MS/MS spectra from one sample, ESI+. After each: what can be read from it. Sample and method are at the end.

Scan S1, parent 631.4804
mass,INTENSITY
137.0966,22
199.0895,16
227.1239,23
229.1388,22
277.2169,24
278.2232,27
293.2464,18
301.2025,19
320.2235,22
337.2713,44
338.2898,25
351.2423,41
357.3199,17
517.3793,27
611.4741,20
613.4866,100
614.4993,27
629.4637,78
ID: Mass differences fit HF to 611.4741. Retention time: 533 s.

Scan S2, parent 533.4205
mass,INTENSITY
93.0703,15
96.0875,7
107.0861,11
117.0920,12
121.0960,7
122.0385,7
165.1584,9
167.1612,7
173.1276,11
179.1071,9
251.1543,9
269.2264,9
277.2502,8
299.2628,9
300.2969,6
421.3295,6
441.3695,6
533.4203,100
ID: Fragments with one fitting formula: 121.0960 C4H13N2O2+, 107.0861 C8H11+, 93.0703 C7H9+. Retention time: 551 s.

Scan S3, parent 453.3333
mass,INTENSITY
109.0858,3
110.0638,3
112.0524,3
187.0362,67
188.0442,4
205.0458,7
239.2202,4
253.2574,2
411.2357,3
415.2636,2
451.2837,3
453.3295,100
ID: Tentative composition C28H46NaO3+. Estimated probability 0.58. Retention time: 552 s.
Candidates for C28H46O3 [M+Na]+, with the chance of each: Cc1c(O)cc2c(c1C=O)OC(C)(CCCC(C)CCCC(C)CCCC(C)C)CC2, p=0.11; Cc1cc(O)c(C=O)c2c1OC(C)(CCCC(C)CCCC(C)CCCC(C)C)CC2, p=0.10; CC(=O)c1c(O)ccc2c1OC(C)(CCCC(C)CCCC(C)CCCC(C)C)CC2, p=0.06; CC(=O)c1cc2c(cc1O)OC(C)(CCCC(C)CCCC(C)CCCC(C)C)CC2, p=0.04; other, p=0.69
Peaks: 453.3295: precursor; 187.0362: C9H8NaO3+

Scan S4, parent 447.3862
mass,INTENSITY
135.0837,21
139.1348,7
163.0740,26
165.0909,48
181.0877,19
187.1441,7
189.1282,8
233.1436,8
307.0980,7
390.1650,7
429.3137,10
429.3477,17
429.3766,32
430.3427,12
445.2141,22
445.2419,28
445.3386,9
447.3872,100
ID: Tentative composition C29H51O3+. Retention time: 569 s.

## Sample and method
Source: Homo sapiens
Instrument: maXis
Clinical group: deceased
Material: skin swab
Treatment: decomposition of donor body outdoors
Method: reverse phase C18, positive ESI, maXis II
Extract: 80% methanol
Data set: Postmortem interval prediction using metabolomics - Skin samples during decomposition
